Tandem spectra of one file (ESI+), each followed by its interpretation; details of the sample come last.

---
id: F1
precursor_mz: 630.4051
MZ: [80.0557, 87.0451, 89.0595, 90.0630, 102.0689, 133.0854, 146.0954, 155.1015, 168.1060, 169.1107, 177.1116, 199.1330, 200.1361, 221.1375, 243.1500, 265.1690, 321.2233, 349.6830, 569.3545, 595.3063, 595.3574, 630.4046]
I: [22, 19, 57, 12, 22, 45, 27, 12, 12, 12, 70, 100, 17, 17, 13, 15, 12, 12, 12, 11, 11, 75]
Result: Likely formula C29H56O13 ([M+NH4]+, ion C29H60NO13+). This scan alone may not settle the call. Eluted at 4.1 min.
Annotated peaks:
  m/z 630.4046 C29H60NO13+ precursor
  m/z 569.3545 C27H53O12+ (loss of C2H7NO)
  m/z 321.2233 C23H29O+
  m/z 265.1690 C15H23NO3+•
  m/z 221.1375 C10H21O5+
  m/z 199.1330 C11H19O3+
  m/z 89.0595 C4H9O2+
  m/z 87.0451 C4H7O2+

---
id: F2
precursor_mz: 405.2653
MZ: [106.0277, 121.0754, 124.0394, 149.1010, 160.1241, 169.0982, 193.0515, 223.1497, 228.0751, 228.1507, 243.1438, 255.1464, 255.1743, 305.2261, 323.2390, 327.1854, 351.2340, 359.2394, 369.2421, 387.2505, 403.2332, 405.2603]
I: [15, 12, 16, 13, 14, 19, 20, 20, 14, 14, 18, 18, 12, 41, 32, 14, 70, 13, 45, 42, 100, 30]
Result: Ion formula probably C24H37O5+. Eluted at 4.1 min.

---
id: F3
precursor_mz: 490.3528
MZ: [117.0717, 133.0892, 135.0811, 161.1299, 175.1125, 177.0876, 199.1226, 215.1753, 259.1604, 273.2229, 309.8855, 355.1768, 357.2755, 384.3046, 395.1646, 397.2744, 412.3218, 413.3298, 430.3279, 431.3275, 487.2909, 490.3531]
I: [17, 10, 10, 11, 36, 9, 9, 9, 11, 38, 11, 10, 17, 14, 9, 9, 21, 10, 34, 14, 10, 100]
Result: Ion formula probably C29H48NO5+. Eluted at 4.2 min.

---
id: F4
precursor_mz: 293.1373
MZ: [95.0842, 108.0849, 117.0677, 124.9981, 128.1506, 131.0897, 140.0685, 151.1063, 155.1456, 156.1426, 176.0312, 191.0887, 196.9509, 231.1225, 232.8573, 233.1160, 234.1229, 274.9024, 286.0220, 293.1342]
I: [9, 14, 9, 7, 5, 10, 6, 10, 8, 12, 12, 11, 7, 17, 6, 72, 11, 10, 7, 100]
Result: Ion formula probably C14H22NaO5+. This scan alone may not settle the call. Eluted at 4.2 min.
Possible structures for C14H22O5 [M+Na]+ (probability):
  CC(=O)OCC1CC2COCC2CC1COC(C)=O, p=0.08
  [2-(3-acetyloxybutyl)-4-oxocyclopentyl]methyl acetate, CC(=O)OCC1CC(=O)CC1CCC(C)OC(C)=O, p=0.03
  something else, p=0.89
Annotated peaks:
  m/z 293.1342 C14H22NaO5+ precursor
  m/z 233.1160 C12H18NaO3+ (loss of C2H4O2)
  m/z 231.1225 C11H19O5+ (loss of C3H3Na)

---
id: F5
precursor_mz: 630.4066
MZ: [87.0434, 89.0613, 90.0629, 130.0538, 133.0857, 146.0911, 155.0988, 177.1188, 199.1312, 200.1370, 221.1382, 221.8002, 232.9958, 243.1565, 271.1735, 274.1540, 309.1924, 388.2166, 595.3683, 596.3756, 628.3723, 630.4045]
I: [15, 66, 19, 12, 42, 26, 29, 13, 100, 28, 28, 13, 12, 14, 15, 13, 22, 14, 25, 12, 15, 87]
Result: Ion formula probably C29H60NO13+. This scan alone may not settle the call. Eluted at 4.2 min.

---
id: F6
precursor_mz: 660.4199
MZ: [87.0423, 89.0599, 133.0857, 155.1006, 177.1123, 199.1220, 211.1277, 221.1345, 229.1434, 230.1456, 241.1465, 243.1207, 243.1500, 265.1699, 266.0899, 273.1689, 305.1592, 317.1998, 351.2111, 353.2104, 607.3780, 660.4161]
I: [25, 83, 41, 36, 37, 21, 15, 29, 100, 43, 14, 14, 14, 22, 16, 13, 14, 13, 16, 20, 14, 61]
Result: Likely formula C30H58O14 ([M+NH4]+, ion C30H62NO14+). This scan alone may not settle the call. Eluted at 4.1 min.
Possible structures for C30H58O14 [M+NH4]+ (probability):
  O=C(CCCCCCCCC(=O)OCCOCCOCCOCCOCCO)OCCOCCOCCOCCOCCO (in silico), p=0.09
  O=C(O)CCCCCCCCC(=O)OCCOCCOCCOCCOCCOCCOCCOCCOCCOCCO (in silico), p=0.04
  something else, p=0.87
Annotated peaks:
  m/z 660.4161 C30H62NO14+ precursor
  m/z 353.2104 C23H29O3+
  m/z 351.2111 C27H27+
  m/z 317.1998 C19H27NO3+•
  m/z 305.1592 C14H25O7+
  m/z 273.1689 C14H25O5+
  m/z 241.1465 C16H19NO+•
  m/z 229.1434 C12H21O4+
  m/z 89.0599 C4H9O2+

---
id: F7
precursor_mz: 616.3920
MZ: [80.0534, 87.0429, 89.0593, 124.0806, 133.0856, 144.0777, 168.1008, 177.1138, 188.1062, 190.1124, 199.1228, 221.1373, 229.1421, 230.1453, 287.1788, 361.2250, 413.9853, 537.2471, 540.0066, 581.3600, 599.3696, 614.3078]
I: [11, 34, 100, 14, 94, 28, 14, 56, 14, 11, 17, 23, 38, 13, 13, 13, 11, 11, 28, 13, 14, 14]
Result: Composition C28H58NO13+; not identified further. This scan alone may not settle the call. Eluted at 4.1 min.

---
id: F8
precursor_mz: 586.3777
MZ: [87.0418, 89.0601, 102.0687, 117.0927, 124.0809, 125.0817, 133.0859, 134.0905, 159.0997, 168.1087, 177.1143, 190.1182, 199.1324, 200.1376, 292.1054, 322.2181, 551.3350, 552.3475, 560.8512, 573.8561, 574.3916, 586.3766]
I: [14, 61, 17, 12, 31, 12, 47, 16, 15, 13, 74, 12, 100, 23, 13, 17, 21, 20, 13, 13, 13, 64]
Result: Ion formula probably C27H56NO12+. This scan alone may not settle the call. Eluted at 4.1 min.
Annotated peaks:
  m/z 586.3766 C27H56NO12+ precursor
  m/z 322.2181 C22H28NO+
  m/z 199.1324 C11H19O3+
  m/z 89.0601 C4H9O2+

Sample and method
Organism or sample type: Homo sapiens
Acquired on: maXis impact HD
Study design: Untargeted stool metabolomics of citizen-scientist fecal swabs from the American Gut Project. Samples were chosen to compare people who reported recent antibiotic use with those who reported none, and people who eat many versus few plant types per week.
Extract: 90% ethanol-water
Method: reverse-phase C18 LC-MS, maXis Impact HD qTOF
Material: stool (fecal swab)
Title: American Gut Phase 1 - Metabolomics
